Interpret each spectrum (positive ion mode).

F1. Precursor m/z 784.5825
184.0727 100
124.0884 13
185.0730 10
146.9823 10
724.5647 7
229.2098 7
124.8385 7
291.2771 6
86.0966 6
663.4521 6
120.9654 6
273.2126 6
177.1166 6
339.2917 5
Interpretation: Probably PC 36:3, C44H82NO8P, as [M+H]+. tR 12.9 min.
Assigned peaks: 86.0966 = C5H12N+ | 724.5647 = C42H79NO6P+ (C2H4O2 lost)

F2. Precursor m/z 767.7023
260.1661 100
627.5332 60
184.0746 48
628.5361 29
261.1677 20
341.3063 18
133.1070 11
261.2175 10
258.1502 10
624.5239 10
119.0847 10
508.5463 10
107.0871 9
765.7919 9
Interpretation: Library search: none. No formula scored well. Fragments with one fitting formula: 119.0847 C9H11+. tR 12.9 min.

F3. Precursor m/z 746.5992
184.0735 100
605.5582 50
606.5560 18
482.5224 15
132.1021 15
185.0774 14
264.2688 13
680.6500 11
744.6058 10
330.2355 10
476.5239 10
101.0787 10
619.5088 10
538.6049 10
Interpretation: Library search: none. No formula scored well. Fragments with one fitting formula: 132.1021 C6H14NO2+. tR 12.9 min.

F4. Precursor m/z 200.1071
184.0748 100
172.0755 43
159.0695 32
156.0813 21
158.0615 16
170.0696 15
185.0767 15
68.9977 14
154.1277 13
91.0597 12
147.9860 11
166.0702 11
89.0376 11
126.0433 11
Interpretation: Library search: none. No formula scored well. Losses from the precursor: C2H4 to 172.0755. Fragments with one fitting formula: 156.0813 C11H10N+. tR 3.8 min.

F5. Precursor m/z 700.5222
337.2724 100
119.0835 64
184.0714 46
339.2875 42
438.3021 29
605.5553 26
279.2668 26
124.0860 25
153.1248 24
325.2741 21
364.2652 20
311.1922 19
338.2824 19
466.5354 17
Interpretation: Ion formula C39H75NO7P+; adduct and structure open. A better scan would help confirm this. tR 11.6 min.

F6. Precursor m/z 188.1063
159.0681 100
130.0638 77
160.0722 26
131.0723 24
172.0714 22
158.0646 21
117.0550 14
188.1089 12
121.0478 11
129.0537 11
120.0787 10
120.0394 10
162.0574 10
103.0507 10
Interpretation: C12H14NO+; most likely C12H13NO as [M+H]+. No structure assigned. tR 3.6 min.

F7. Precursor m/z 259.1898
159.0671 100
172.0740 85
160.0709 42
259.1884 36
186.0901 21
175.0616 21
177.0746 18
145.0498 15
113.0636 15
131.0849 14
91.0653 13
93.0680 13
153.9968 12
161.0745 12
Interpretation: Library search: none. No formula scored well. tR 5.8 min.

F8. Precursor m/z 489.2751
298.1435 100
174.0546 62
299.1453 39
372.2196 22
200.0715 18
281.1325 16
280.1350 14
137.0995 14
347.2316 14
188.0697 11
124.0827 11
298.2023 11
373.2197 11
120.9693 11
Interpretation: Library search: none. No formula scored well. tR 7.4 min.

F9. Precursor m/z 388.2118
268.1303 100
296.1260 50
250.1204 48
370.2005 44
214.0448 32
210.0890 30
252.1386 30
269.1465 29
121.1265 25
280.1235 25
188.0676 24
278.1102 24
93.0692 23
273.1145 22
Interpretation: C22H30NO5+; most likely C22H29NO5 as [M+H]+. No structure assigned. Much of the strong signal is not assigned to this ion. tR 6.7 min.

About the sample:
Organism listed for the study: Pseudomonas aeruginosa group
Mass spectrometer: maXis
This injection: health: cystic fibrosis; material: sputum culture in artificial CF medium; setting: pH 5.5
Title: WinCF pH Experiments
MassIVE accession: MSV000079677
